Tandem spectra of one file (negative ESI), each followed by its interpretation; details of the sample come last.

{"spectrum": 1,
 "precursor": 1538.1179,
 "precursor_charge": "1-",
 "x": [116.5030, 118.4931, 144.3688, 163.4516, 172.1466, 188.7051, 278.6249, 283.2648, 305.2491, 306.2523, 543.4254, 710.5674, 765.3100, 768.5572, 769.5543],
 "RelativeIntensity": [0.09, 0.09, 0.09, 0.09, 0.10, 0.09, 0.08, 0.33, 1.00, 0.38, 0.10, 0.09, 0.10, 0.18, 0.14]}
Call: Likely the lipid PE 38:3 (C43H80NO8P, [2M-H]-). Another ion of the same compound would help confirm this.
Fragment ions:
- m/z 283.2648 C18H35O2-
- m/z 305.2491 C20H33O2-

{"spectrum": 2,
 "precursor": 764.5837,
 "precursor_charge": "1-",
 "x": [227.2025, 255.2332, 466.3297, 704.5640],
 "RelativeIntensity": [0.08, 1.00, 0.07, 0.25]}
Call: Ion C41H83NO9P-, likely [M+HCOO]- of C40H82NO7P; structure open. Class: Glycerophospholipids.
Fragment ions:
- m/z 227.2025 C14H27O2-
- m/z 255.2332 C16H31O2-
- m/z 466.3297 C23H49NO6P-

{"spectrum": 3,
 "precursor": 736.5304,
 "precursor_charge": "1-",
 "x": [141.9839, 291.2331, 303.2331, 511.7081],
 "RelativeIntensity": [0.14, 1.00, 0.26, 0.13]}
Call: Likely the lipid PC O-34:5 (C42H76NO7P, [M-H]-).
Fragment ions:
- m/z 291.2331 C19H31O2-
- m/z 303.2331 C20H31O2-

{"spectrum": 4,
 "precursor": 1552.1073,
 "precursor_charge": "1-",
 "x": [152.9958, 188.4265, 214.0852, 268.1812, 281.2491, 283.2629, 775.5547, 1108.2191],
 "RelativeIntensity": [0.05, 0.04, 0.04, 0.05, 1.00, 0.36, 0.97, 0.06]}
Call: Ion formula probably C84H161O20P2-. Another ion of the same compound would help confirm this.

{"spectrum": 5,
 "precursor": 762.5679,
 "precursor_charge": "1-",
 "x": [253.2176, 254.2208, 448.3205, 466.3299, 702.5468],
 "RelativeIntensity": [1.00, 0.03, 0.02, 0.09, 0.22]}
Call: A weak lead: PC O-32:1, C40H80NO7P, [M+HCOO]-.
Fragment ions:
- m/z 253.2176 C16H29O2-
- m/z 466.3299 C23H49NO6P-
- m/z 702.5468 C39H77NO7P- loss of C2H4O2

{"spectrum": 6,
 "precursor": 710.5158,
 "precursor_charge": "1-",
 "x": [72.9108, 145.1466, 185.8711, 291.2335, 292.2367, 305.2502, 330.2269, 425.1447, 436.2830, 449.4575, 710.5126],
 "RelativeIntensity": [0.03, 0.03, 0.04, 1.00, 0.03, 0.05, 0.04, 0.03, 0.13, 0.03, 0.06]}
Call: Ion formula probably C40H73NO7P-.
Fragment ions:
- m/z 291.2335 C19H31O2-
- m/z 436.2830 C21H43NO6P-
- m/z 710.5126 C40H73NO7P- (precursor)

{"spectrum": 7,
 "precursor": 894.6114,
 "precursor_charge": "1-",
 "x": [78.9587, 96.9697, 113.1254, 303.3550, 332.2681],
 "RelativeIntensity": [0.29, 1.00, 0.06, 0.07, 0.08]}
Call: Likely the lipid PI-Cer 38:1;O2 (C44H86NO11P, [M+CH3COO]-).
Fragment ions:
- m/z 78.9587 O3P-
- m/z 96.9697 H2O4P-

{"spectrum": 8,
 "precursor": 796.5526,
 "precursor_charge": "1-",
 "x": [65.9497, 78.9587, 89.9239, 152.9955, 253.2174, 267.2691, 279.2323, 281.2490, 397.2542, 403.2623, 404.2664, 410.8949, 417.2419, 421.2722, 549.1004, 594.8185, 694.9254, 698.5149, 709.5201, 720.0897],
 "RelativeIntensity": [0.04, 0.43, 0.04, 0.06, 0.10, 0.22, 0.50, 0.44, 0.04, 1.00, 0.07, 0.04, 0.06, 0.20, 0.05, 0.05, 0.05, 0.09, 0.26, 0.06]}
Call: A weak lead: PS O-38:4, C44H80NO9P, [M-H]-.
Fragment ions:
- m/z 78.9587 O3P-
- m/z 152.9955 C3H6O5P-
- m/z 253.2174 C16H29O2-
- m/z 267.2691 C18H35O-
- m/z 279.2323 C18H31O2-
- m/z 281.2490 C18H33O2-
- m/z 403.2623 C21H40O5P-
- m/z 417.2419 C21H38O6P-
- m/z 421.2722 C21H42O6P-
- m/z 698.5149 C39H73NO7P- loss of C5H6O2
- m/z 709.5201 C41H74O7P- loss of C3H5NO2

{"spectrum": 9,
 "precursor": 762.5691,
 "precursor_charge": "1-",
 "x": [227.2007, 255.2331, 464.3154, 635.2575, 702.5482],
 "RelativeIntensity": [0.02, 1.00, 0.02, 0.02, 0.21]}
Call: Ion C41H81NO9P-, likely [M+HCOO]- of C40H80NO7P; structure open. Class: Glycerophospholipids.
Fragment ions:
- m/z 255.2331 C16H31O2-

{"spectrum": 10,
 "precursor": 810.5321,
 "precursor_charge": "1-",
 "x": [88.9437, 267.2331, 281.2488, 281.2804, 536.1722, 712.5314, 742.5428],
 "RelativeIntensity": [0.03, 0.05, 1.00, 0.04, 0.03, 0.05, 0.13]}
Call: Ion C44H77NO10P-, likely [M+HCOO]- of C43H76NO8P; structure open. Class: Glycerophospholipids.
Fragment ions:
- m/z 267.2331 C17H31O2-
- m/z 281.2488 C18H33O2-
- m/z 712.5314 C40H75NO7P- loss of C4H2O3

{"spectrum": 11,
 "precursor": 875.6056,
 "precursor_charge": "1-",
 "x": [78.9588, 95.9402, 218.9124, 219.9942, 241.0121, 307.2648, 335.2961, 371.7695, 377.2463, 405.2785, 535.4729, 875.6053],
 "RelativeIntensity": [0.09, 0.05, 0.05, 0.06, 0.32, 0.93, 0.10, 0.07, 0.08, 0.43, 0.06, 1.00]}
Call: A weak lead: PI O-38:2, C47H89O12P, [M-H]-.
Fragment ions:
- m/z 78.9588 O3P-
- m/z 241.0121 C6H10O8P-
- m/z 307.2648 C20H35O2-
- m/z 335.2961 C22H39O2-
- m/z 377.2463 C19H38O5P-
- m/z 405.2785 C21H42O5P-
- m/z 535.4729 C34H63O4-
- m/z 875.6053 C47H88O12P- (precursor)

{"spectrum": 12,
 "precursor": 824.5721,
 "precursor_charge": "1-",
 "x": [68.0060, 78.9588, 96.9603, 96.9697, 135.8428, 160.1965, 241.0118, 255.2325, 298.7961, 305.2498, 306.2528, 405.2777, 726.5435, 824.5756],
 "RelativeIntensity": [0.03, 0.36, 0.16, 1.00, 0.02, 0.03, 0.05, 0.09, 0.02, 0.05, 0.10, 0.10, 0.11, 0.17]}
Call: Ion C42H83NO12P-, likely [M-H]- of C42H84NO12P; structure open.
Fragment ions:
- m/z 78.9588 O3P-
- m/z 96.9697 H2O4P-
- m/z 241.0118 C6H10O8P-
- m/z 255.2325 C16H31O2-
- m/z 305.2498 C20H33O2-
- m/z 405.2777 C21H42O5P-
- m/z 726.5435 C41H77NO7P- loss of CH6O5
- m/z 824.5756 C42H83NO12P- (precursor)

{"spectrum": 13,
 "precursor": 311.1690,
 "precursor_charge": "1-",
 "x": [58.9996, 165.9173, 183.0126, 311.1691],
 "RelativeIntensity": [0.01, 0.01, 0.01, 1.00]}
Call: [M-H]- of C17H28O3S; a weak lead is C11-LAS, CCCCCCC(CCCC)c1ccc(S(=O)(=O)O)cc1 or something close to it.
Chance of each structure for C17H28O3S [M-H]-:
- C11-LAS, CCCCCCC(CCCC)c1ccc(S(=O)(=O)O)cc1, p=24%
- 4-undecan-3-ylbenzenesulfonic acid, CCCCCCCCC(CC)c1ccc(S(=O)(=O)O)cc1, p=8%
- 4-undecylbenzenesulfonic acid, CCCCCCCCCCCc1ccc(S(=O)(=O)O)cc1, p=4%
- none of these, p=64%
Fragment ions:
- m/z 183.0126 C8H7O3S- loss of C9H20
- m/z 311.1691 C17H27O3S- (precursor)

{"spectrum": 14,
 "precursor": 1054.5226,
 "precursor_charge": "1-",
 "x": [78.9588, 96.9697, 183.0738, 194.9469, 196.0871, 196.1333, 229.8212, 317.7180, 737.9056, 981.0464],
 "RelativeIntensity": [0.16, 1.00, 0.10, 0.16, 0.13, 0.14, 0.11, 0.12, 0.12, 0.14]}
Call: Ion formula probably C51H82N3O16P2-.
Chance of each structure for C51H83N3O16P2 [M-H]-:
- CCC=CCC=CCC=CCC=CC=CC(O)CC=CCCC(=O)OCC(COP(=O)(O)OP(=O)(O)OCC1OC(n2ccc(N)nc2=O)C(O)C1O)OC(=O)CCCCCCCCCCCCC(C)CC, p=9%
- CCC=CCC=CCC=CCC=CC=CC(O)CC=CCCC(=O)OC(COC(=O)CCCCCCCCCCCCC(C)CC)COP(=O)(O)OP(=O)(O)OCC1OC(n2ccc(N)nc2=O)C(O)C1O, p=4%
- none of these, p=87%
Fragment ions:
- m/z 78.9588 O3P-
- m/z 96.9697 H2O4P-

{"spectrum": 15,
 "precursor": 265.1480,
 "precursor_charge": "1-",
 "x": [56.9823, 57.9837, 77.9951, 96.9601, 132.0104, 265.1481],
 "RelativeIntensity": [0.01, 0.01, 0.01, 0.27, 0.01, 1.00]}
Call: Ion formula probably C12H25O4S-.
Chance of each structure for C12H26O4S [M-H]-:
- Dodecyl sulfate, CCCCCCCCCCCCOS(=O)(=O)O, p=30%
- none of these, p=70%
Fragment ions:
- m/z 96.9601 HO4S- loss of C12H24
- m/z 265.1481 C12H25O4S- (precursor)

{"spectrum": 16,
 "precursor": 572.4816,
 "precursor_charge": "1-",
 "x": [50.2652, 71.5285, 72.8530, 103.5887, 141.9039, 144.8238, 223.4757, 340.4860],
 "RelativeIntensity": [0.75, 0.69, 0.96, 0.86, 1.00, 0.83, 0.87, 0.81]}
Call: Ion formula probably C34H67ClNO3-. Another ion of the same compound would help confirm this. Much of the strong signal is not assigned to this ion.

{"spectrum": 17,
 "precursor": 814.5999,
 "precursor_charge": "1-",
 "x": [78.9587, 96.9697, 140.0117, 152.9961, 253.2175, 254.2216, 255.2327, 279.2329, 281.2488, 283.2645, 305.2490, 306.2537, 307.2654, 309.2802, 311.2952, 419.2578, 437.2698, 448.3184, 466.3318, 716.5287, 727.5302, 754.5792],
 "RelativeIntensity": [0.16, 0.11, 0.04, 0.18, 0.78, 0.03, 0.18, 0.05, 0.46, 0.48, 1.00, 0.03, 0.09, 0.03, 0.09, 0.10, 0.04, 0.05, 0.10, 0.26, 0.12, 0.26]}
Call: Ion formula probably C45H85NO9P-.
Fragment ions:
- m/z 78.9587 O3P-
- m/z 96.9697 H2O4P-
- m/z 152.9961 C3H6O5P-
- m/z 253.2175 C16H29O2-
- m/z 255.2327 C16H31O2-
- m/z 279.2329 C18H31O2-
- m/z 281.2488 C18H33O2-
- m/z 283.2645 C18H35O2-
- m/z 305.2490 C20H33O2-
- m/z 307.2654 C20H35O2-
- m/z 311.2952 C20H39O2-
- m/z 448.3184 C23H47NO5P-
- m/z 466.3318 C23H49NO6P-
- m/z 727.5302 C41H76O8P- loss of C4H9NO
- m/z 754.5792 C43H81NO7P- loss of C2H4O2

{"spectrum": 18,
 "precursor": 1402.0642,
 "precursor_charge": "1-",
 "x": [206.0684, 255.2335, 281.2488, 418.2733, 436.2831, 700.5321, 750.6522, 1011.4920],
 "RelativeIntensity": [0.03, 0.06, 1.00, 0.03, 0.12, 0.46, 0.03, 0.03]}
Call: Likely the lipid PE O-34:2 (C39H76NO7P, [2M-H]-). Another ion of the same compound would help confirm this.
Fragment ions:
- m/z 255.2335 C16H31O2-
- m/z 281.2488 C18H33O2-
- m/z 436.2831 C21H43NO6P-

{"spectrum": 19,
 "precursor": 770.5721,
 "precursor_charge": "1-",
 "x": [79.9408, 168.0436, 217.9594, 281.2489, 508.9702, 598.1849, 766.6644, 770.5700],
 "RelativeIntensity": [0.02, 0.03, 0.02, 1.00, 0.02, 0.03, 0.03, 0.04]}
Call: Ion C43H81NO8P-, likely [M-H]- of C43H82NO8P; structure open. Class: Glycerophospholipids.
Chance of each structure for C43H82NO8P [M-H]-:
- CCCCCCCCC=CCCCCCCCC(=O)OCC(COP(=O)(O)OCCNCC)OC(=O)CCCCCCCC=CCCCCCCCC, p=11%
- CCCCCCCCC=CCCCCCCCC(=O)OCC(COP(=O)(O)OCCN(C)C)OC(=O)CCCCCCCC=CCCCCCCCC, p=7%
- CCCCCCCCCCCC=CCCCCC(=O)OC(COC=CCCCCCCCCCCCC)COP(=O)(O)OCCNC(=O)CCCCC, p=7%
- CCCCCCCCC=CCCCCCCCC(=O)OC(COC=CCCCCCCCCCCCC)COP(=O)(O)OCCNC(=O)CCCCC, p=6%
- CCCCCCC=CCCCCCCCCCC(=O)OC(COC=CCCCCCCCCCCCC)COP(=O)(O)OCCNC(=O)CCCCC, p=6%
- none of these, p=63%
Fragment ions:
- m/z 281.2489 C18H33O2-
- m/z 770.5700 C43H81NO8P- (precursor)

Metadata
Source: Homo sapiens
Instrument: Thermo Q Exactive Orbitrap
Preparation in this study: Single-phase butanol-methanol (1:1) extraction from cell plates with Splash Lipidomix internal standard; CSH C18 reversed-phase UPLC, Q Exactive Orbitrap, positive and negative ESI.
Run details: extract: butanol-methanol (1:1); method: negative polarity, reversed-phase C18; material: LNCaP AI cells; strain: LNCaP AI; chromatography: Reversed phase; Acquity CSH C18 (100 x 2.1mm, 1.7um)
Dataset: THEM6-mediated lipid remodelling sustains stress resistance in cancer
